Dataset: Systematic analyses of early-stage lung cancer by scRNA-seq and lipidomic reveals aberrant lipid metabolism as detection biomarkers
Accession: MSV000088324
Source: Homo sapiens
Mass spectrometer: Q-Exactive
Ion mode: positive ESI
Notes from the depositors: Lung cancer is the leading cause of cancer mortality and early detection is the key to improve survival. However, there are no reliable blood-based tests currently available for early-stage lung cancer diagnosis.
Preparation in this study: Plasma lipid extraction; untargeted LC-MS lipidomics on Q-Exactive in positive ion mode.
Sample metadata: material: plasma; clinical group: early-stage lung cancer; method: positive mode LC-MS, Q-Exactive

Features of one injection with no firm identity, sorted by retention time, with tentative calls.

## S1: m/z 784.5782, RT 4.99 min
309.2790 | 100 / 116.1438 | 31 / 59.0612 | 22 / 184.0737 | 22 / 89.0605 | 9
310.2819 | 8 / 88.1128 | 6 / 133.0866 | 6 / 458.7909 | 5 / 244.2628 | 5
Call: Ion formula C40H82NO13+; adduct and structure open. A better scan would help confirm this. Estimated probability 0.92.

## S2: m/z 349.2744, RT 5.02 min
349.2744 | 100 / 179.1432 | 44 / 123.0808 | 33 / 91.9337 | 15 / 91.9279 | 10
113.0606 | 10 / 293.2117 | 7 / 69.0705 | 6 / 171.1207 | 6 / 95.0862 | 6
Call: Ion formula C22H37O3+; adduct and structure open. A better scan would help confirm this. Estimated probability 0.95.
Ranked candidates for C22H36O3 [M+H]+: 12,15-Epoxy-13,14-dimethyleicosa-10,12,14-trienoic acid, CCCCCc1oc(C=CCCCCCCCCC(=O)O)c(C)c1C (0.37) | none of these (0.63)

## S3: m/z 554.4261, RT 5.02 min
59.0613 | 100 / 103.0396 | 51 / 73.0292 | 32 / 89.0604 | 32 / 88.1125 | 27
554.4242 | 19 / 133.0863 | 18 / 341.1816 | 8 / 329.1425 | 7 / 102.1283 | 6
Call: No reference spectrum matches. No formula scored well. Small ions: 103.0396 C4H7O3+, 89.0604 C4H9O2+, 88.1125 C5H14N+, 73.0292 C3H5O2+, 59.0613 C2H7N2+. Commonly read as 89.0604 (polyethylene glycol unit), though other structures fit.
